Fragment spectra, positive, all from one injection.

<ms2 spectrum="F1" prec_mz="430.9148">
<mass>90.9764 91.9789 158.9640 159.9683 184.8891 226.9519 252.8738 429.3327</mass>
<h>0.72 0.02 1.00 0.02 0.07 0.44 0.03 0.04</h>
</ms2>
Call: Reads as salt cluster ion (C6H6O12Na7+). Confidence 0.84. RT 613 s.

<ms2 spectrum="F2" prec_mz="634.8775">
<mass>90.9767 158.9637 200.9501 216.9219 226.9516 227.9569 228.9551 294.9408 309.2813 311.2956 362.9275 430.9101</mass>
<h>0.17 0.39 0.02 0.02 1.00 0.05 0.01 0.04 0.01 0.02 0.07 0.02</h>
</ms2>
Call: Reads as inorganic or metal-containing ion. Confidence 0.80. RT 679 s.

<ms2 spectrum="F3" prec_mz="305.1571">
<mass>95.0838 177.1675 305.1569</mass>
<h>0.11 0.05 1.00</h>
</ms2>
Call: Ion formula probably C18H25O2S+. A better scan would help confirm this. RT 487 s.

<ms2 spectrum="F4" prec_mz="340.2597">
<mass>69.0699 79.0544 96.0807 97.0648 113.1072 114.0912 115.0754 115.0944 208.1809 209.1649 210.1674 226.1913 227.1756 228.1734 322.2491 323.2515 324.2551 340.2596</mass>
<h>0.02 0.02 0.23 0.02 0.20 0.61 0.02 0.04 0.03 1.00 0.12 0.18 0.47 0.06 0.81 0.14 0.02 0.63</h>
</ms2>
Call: [M+H]+ of C18H33N3O3, probably O=C1CCCCCNC(=O)CCCCCNC(=O)CCCCCN1. Class: Lactams. Confidence 0.74. RT 179 s.
Possible structures for C18H33N3O3 [M+H]+ (probability): 74% O=C1CCCCCNC(=O)CCCCCNC(=O)CCCCCN1; 26% not listed
Peak assignments: 340.2596: precursor; 322.2491: C18H32N3O2+ (H2O lost); 227.1756: C12H23N2O2+; 226.1913: C12H24N3O+; 209.1649: C12H21N2O+; 114.0912: C6H12NO+; 113.1072: C6H13N2+; 96.0807: C6H10N+

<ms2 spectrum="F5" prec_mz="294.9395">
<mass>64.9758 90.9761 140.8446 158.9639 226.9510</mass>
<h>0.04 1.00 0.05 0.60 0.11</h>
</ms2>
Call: Reads as inorganic or metal-containing ion. Confidence 0.80. RT 685 s.

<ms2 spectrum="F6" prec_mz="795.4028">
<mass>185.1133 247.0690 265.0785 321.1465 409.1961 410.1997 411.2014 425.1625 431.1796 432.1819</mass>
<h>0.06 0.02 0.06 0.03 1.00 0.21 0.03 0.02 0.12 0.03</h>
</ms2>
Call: Ion formula probably C32H70NaO16P2+. Confidence 0.89. RT 268 s.

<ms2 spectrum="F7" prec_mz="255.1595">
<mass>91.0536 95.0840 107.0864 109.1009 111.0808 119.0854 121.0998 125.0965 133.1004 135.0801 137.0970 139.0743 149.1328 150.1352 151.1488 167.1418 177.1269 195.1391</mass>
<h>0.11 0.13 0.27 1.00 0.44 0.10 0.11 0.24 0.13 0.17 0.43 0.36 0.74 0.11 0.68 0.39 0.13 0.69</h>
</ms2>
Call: Likely formula C14H22O4 ([M+H]+, ion C14H23O4+). A better scan would help confirm this. Confidence 0.85. RT 303 s.
Peak assignments: 177.1269: C12H17O+ (C2H6O3 lost); 167.1418: C11H19O+ (C3H4O3 lost); 151.1488: C11H19+; 149.1328: C11H17+; 139.0743: C8H11O2+; 135.0801: C9H11O+; 133.1004: C10H13+; 125.0965: C8H13O+; 119.0854: C9H11+; 111.0808: C7H11O+; 109.1009: C8H13+; 91.0536: C7H7+

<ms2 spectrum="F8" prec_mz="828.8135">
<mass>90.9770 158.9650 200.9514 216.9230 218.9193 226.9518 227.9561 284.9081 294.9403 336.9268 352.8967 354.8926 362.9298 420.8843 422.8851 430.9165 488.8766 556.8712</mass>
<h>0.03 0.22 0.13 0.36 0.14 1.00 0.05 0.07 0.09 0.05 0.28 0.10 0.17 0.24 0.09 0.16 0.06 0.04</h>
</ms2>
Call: Reads as salt cluster ion (C11H11O22ClNa13+). Confidence 0.58. RT 620 s.

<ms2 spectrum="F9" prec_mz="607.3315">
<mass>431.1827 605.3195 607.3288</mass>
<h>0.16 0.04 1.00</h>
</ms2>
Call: Ion formula probably C27H52NaO13+. A better scan would help confirm this. RT 270 s.

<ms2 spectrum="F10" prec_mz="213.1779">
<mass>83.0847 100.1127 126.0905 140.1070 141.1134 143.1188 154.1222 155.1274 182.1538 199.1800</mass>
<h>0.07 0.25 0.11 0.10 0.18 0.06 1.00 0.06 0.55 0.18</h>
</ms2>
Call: Not annotated. RT 213 s.

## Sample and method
Source given for the study: Marine Sediment
Instrument: impact
Method: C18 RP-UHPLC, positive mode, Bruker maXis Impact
Material: marine reef sediment
Extract: 50% methanol
Study: SEED Sediment Samples Dec 2018
